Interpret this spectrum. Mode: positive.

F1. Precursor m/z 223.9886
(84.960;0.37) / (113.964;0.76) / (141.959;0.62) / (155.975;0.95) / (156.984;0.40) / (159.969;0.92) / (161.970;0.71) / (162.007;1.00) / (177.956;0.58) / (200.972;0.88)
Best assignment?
Reads as inorganic or metal-containing ion. Retention 207 s.

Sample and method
Mass spectrometer: Q Exactive
Preparation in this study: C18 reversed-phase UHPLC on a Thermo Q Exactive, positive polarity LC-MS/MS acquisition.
Run type: pooled QC
Method: C18 RP-UHPLC, positive mode, Q Exactive
Title: ONR HumanStudy
Keywords: Sleep
Repository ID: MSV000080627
